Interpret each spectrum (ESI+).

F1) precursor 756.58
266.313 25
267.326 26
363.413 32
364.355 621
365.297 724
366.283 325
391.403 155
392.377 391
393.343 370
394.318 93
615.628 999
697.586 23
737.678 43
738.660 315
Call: Ion formula probably C43H81NO7P+. What was isolated is the M+2 isotope of that ion. Retention 3613 s.

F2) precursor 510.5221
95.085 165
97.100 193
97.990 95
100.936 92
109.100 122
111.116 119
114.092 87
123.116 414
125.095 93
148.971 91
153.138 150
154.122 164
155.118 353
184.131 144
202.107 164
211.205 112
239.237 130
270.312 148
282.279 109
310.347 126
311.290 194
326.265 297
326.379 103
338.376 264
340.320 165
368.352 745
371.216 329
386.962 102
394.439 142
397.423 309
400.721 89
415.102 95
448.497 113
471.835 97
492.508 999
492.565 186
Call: Fragments with one fitting formula: 155.118 C8H15N2O+, 153.138 C9H17N2+, 123.116 C9H15+, 97.100 C7H13+, 95.085 C7H11+. No confident formula. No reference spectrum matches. Retention 3614 s.

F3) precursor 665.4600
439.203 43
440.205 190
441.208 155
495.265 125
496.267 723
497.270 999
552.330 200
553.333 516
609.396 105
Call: No confident formula. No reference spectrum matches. Retention 3616 s.

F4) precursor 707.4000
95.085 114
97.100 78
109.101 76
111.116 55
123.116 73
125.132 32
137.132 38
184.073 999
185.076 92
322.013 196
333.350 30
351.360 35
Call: Fragments with one fitting formula: 123.116 C9H15+, 111.116 C8H15+, 109.101 C8H13+, 97.100 C7H13+, 95.085 C7H11+. No confident formula. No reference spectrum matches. Retention 3623 s.

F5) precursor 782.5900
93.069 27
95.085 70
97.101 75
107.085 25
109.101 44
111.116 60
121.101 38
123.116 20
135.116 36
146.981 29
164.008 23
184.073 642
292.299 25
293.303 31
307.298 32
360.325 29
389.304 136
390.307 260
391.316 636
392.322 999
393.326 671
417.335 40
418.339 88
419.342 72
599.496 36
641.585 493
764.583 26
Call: Fragments with one fitting formula: 111.116 C8H15+, 97.101 C7H13+, 95.085 C7H11+. No confident formula. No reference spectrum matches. Retention 3631 s.

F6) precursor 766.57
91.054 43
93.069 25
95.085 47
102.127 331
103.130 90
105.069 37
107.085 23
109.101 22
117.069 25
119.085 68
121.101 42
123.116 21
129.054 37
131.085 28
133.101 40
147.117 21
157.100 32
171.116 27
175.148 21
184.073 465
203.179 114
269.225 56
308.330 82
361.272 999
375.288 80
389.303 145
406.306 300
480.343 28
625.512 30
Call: Fragments with one fitting formula: 119.085 C9H11+, 102.127 C6H16N+. No confident formula. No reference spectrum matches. Retention 3633 s.

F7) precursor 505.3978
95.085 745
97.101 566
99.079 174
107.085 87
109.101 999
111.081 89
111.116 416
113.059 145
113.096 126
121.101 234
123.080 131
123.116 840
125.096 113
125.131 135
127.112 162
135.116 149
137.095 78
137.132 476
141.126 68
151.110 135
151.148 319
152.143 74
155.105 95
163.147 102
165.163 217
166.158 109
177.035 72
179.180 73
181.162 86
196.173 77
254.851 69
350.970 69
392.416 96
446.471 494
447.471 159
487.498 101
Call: Fragments with one fitting formula: 137.132 C10H17+, 123.116 C9H15+, 109.101 C8H13+, 97.101 C7H13+, 95.085 C7H11+. No confident formula. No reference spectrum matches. Retention 3642 s.

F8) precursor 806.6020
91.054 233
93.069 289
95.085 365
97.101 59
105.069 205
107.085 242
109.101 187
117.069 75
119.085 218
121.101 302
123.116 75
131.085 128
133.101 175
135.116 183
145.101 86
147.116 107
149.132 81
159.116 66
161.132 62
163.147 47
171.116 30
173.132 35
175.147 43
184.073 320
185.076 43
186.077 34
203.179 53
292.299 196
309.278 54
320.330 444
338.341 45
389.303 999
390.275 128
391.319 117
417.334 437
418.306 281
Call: Fragments with one fitting formula: 121.101 C9H13+, 107.085 C8H11+, 95.085 C7H11+, 93.069 C7H9+, 91.054 C7H7+. Commonly read as 91.054 (benzyl or tropylium), though other structures fit. No confident formula. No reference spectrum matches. Retention 3647 s.

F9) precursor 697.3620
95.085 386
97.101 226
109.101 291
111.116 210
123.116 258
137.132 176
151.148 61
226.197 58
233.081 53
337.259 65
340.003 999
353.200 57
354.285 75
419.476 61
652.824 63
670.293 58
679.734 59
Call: Fragments with one fitting formula: 123.116 C9H15+, 111.116 C8H15+, 109.101 C8H13+, 97.101 C7H13+, 95.085 C7H11+. No confident formula. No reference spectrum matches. Retention 3651 s.

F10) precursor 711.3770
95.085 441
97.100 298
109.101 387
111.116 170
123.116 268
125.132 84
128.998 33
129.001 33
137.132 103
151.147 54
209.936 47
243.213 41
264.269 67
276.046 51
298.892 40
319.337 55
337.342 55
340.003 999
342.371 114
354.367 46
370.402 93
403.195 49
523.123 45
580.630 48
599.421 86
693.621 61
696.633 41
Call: Fragments with one fitting formula: 123.116 C9H15+, 111.116 C8H15+, 109.101 C8H13+, 97.100 C7H13+, 95.085 C7H11+. No confident formula. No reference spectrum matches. Retention 3693 s.

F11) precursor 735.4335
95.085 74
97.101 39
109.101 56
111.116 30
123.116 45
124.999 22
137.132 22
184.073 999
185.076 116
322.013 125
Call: Fragments with one fitting formula: 109.101 C8H13+, 95.085 C7H11+. No confident formula. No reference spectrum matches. Retention 3703 s.

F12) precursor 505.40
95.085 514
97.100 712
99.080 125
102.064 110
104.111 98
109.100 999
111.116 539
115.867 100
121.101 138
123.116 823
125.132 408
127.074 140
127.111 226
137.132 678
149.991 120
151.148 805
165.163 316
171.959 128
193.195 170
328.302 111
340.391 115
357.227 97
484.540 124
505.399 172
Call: Fragments with one fitting formula: 151.148 C11H19+, 137.132 C10H17+, 123.116 C9H15+, 109.100 C8H13+, 97.100 C7H13+. No confident formula. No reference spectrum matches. Retention 3710 s.

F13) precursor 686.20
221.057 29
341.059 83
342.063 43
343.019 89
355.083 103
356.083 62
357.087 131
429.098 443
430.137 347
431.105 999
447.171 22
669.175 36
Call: Reads as siloxane background ion. This scan alone may not settle the call. Retention 3714 s.

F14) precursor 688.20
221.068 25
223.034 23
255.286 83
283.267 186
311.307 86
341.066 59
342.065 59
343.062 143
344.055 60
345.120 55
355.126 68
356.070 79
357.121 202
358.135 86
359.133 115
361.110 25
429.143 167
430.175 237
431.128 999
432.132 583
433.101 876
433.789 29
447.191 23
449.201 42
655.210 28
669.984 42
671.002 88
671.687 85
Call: No confident formula. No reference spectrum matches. Retention 3715 s.

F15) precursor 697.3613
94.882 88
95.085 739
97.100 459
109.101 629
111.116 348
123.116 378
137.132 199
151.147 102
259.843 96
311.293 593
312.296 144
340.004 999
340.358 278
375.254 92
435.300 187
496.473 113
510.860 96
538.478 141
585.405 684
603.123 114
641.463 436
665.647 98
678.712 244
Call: Fragments with one fitting formula: 123.116 C9H15+, 111.116 C8H15+, 109.101 C8H13+, 97.100 C7H13+, 95.085 C7H11+. No confident formula. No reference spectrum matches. Retention 3717 s.

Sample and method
Organism or sample type: Homo sapiens
Instrument: LTQ Orbitrap Velos
This injection: time: 48 h; extract: MPLEx chloroform phase (lipids); material: primary human microvascular endothelial cells; treatment: mock infection; method: lipidomics, positive mode, HSS T3 column, LTQ Orbitrap Velos
Dataset: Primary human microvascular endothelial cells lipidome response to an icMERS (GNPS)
